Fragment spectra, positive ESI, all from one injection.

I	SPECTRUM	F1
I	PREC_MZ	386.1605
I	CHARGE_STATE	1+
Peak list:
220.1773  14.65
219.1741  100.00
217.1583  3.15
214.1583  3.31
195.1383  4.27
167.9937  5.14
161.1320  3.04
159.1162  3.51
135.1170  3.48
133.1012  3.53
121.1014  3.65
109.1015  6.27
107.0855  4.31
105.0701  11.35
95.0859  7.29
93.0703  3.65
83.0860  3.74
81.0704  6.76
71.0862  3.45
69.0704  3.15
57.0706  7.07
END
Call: Fragment formulas: 219.1741 C15H23O+, 105.0701 C8H9+, 95.0859 C7H11+. Tentative composition C22H28NOS2+. Class: Benzothiazoles. RT = 3468 s

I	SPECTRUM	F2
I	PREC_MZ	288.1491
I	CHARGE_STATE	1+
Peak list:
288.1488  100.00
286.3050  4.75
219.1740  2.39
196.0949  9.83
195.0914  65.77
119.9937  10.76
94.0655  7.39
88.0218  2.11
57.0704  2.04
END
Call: Tentatively Triphenylguanidine, c1ccc(N=C(Nc2ccccc2)Nc2ccccc2)cc1 or a related isomer (C19H17N3, [M+H]+). Class: Benzene and substituted derivatives. RT = 3455 s.
Ranked candidates for C19H17N3 [M+H]+: Triphenylguanidine, c1ccc(N=C(Nc2ccccc2)Nc2ccccc2)cc1 (0.46); C.I. Basic Red 9, N=C1C=CC(=C(c2ccc(N)cc2)c2ccc(N)cc2)C=C1 (0.03); not listed (0.51)

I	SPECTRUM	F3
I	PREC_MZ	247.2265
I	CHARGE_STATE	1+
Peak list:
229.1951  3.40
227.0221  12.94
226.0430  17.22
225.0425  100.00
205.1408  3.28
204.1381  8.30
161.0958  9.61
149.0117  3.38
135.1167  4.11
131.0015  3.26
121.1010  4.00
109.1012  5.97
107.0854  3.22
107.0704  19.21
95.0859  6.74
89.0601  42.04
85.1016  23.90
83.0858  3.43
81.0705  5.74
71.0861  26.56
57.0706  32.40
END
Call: Ion C14H31O3+, likely [M+H]+ of C14H30O3; structure open. RT = 3457 s.
Ranked candidates for C14H30O3 [M+H]+: 2-(2-decoxyethoxy)ethanol, CCCCCCCCCCOCCOCCO (0.38); 2-[2-(7-methylnonoxy)ethoxy]ethanol, CCC(C)CCCCCCOCCOCCO (0.06); not listed (0.56)

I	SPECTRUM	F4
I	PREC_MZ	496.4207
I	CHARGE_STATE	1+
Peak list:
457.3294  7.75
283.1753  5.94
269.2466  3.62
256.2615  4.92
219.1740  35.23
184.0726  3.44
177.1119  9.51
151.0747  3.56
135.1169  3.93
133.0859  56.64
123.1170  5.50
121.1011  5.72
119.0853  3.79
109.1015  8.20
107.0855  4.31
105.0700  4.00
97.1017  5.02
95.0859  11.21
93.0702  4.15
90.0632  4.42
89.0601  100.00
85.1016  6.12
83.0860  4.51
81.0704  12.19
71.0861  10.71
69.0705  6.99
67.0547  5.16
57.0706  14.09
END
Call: Low-mass fragments fit 133.0859 C6H13O3+, 109.1015 C8H13+, 95.0859 C7H11+, 89.0601 C4H9O2+, 81.0704 C6H9+. Commonly read as 133.0859 (polyethylene glycol unit), 89.0601 (polyethylene glycol unit), though other structures fit. RT = 3471 s

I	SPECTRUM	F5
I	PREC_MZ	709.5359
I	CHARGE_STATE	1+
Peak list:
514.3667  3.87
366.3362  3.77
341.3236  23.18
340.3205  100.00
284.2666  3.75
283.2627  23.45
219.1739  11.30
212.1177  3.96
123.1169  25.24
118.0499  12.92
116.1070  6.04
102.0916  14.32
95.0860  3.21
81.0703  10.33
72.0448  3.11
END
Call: Low-mass fragments fit 123.1169 C9H15+, 118.0499 C4H8NO3+, 116.1070 C6H14NO+, 102.0916 C5H12NO+, 81.0703 C6H9+. Ranked ion formulas (unconfirmed): C40H73N2O8+, score 0.51. RT = 3469 s

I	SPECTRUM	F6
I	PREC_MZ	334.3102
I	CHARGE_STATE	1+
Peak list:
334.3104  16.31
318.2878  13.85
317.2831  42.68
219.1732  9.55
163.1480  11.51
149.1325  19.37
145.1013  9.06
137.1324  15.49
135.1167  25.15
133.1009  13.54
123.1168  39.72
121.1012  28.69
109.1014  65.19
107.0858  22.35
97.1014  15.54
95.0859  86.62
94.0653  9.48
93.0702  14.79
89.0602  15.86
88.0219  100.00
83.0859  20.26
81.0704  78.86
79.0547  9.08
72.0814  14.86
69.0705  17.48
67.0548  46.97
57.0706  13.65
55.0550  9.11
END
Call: Precursor loses NH3 to 317.2831. Assigned ions: 109.1014 C8H13+, 95.0859 C7H11+, 81.0704 C6H9+. Composition C22H40NO+; not identified further. RT = 3468 s

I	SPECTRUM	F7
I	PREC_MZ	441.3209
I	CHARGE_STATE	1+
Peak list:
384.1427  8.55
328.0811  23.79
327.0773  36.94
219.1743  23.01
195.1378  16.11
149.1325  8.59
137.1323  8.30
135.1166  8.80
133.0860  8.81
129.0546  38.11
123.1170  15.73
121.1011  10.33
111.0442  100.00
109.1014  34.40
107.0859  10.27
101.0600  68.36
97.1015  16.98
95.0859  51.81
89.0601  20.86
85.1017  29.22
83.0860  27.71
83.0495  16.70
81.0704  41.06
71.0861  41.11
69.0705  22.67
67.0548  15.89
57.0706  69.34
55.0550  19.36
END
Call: Tentative composition C25H45O6+. RT = 3470 s

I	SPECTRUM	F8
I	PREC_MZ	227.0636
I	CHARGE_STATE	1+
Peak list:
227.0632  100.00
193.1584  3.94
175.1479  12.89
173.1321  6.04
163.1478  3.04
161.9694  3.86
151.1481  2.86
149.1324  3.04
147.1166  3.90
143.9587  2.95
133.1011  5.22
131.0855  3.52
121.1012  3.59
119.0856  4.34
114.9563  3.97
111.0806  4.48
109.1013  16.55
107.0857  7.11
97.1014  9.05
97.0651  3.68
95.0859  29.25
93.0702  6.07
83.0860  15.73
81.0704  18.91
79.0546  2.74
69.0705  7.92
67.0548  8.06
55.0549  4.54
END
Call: Unassigned. RT = 3469 s

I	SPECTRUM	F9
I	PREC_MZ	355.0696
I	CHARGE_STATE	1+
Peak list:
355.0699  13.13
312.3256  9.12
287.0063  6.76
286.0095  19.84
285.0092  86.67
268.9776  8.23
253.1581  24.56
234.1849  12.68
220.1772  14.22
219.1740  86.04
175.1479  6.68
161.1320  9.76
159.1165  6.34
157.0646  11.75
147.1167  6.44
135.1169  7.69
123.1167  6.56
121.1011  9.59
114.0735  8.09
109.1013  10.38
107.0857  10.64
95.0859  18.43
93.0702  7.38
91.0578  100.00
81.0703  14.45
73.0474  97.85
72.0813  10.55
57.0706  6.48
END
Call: Reads as siloxane background ion. RT = 3456 s

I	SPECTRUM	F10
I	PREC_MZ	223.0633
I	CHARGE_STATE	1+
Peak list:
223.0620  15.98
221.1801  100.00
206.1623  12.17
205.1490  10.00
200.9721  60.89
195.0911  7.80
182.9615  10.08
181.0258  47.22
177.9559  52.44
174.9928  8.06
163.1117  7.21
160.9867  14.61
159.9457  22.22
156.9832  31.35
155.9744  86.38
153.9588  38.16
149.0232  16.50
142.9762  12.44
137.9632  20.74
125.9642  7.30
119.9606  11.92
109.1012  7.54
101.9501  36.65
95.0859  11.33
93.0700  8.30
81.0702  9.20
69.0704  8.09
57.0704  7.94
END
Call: Reads as iron adduct ion (FeC8H18NONa+). RT = 3454 s

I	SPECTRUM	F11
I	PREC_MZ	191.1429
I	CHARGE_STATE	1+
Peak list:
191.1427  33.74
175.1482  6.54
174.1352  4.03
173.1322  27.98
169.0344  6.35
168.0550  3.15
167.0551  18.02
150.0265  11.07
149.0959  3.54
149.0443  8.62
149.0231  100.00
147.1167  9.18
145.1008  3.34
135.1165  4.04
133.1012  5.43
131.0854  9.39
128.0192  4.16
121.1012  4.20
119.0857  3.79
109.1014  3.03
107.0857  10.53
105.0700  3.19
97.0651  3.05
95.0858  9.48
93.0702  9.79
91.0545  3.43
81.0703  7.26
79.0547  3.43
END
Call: Precursor loses H2O to 173.1322. Composition C13H19O+; not identified further. This ion alone may not settle the call. Much of the strong signal is not assigned to this ion. RT = 3459 s

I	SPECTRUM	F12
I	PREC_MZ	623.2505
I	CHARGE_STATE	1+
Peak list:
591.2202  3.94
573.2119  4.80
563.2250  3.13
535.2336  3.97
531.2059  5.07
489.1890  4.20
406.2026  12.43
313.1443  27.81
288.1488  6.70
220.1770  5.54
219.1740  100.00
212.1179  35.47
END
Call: Main product ions: 406.2026 C25H28NO4+, 219.1740 C15H23O+, 212.1179 C13H14N3+. Tentative composition C35H35N4O7+. RT = 3460 s

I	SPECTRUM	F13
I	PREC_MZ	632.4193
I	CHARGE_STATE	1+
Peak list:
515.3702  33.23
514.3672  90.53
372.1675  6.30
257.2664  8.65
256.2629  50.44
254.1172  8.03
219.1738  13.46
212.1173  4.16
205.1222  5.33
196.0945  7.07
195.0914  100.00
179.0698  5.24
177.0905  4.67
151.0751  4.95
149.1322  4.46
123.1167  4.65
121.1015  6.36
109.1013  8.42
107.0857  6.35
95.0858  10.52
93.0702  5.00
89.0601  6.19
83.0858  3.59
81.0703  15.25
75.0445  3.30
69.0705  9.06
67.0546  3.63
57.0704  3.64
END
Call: Low-mass fragments fit 121.1015 C9H13+, 109.1013 C8H13+, 107.0857 C8H11+, 95.0858 C7H11+, 81.0703 C6H9+. RT = 3461 s

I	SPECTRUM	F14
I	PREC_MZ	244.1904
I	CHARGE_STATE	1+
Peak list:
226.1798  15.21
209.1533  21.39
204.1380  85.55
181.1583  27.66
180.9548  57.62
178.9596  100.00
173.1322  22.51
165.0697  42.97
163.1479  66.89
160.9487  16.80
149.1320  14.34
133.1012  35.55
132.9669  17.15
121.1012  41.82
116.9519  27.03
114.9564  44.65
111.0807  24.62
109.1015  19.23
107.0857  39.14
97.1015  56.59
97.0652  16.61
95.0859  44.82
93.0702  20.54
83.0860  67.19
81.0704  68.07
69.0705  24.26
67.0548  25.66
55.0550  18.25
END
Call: Precursor loses H2O to 226.1798, H2O + NH3 to 209.1533. Tentative composition C13H26NO3+. RT = 3458 s

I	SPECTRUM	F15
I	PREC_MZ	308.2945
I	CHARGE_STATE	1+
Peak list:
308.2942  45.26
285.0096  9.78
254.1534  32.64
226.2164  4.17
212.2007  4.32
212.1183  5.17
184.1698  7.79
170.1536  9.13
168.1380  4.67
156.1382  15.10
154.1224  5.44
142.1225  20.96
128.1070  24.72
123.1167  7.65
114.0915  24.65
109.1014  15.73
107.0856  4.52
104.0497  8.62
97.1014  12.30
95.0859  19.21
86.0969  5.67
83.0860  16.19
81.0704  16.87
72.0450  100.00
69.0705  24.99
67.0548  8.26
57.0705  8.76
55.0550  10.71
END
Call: Peaks explained: 128.1070 C7H14NO+, 72.0450 C3H6NO+, 69.0705 C5H9+. Probably FA 18:2 amide of dimethylamine, C20H37NO, as [M+H]+. RT = 3457 s

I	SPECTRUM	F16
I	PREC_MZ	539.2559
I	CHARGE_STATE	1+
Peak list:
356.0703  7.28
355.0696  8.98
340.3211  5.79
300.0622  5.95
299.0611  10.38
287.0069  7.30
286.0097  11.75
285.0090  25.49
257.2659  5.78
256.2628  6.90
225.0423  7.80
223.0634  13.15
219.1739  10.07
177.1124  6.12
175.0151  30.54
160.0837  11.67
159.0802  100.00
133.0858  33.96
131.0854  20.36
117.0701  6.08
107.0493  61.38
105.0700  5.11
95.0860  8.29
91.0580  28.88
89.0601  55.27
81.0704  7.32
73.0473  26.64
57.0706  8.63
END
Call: Low-mass fragments fit 159.0802 C11H11O+, 133.0858 C6H13O3+, 131.0854 C10H11+, 107.0493 C7H7O+, 89.0601 C4H9O2+. Commonly read as 133.0858 (polyethylene glycol unit), 89.0601 (polyethylene glycol unit), though other structures fit. Ranked ion formulas (unconfirmed): C21H39N4O12+, score 0.08. RT = 3470 s

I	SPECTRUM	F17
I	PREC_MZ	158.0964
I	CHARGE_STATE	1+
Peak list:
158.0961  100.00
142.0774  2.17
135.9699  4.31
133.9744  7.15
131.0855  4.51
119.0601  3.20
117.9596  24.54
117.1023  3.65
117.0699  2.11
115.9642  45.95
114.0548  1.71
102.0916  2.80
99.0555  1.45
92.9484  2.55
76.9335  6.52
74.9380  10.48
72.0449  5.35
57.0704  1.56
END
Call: Tentative composition C11H12N+. The call may need more than this one scan. RT = 3467 s

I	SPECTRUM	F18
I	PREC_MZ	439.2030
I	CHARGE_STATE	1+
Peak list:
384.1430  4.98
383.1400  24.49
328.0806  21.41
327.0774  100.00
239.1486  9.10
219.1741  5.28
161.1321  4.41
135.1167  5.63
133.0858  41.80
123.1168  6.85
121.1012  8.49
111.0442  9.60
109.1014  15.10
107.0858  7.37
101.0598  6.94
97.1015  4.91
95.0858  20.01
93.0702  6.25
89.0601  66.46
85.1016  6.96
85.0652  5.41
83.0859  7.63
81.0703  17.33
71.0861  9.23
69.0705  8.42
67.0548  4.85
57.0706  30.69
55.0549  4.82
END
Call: Precursor loses C4H8 to 383.1400. Ion C26H32O4P+, likely [M+H]+ of C26H31O4P; structure open. RT = 3468 s

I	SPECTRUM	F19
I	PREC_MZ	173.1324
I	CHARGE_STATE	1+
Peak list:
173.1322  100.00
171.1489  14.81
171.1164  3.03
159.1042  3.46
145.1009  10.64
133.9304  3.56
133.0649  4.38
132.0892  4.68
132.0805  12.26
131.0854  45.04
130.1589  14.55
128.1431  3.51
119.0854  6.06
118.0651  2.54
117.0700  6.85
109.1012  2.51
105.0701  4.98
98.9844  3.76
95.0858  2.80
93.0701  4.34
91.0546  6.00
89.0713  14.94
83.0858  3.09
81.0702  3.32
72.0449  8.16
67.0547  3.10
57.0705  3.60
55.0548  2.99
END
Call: Precursor loses C2H4 to 145.1009, C3H6 to 131.0854, C4H8 to 117.0700, C5H8 to 105.0701. Tentative composition C13H17+. RT = 3462 s

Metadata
Organism: Nelumbo nucifera
MS platform: Q Exactive
Study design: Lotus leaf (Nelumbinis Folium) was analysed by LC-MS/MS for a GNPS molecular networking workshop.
This injection: method: Q Exactive; material: leaf
Title: Workshop molecular network
MassIVE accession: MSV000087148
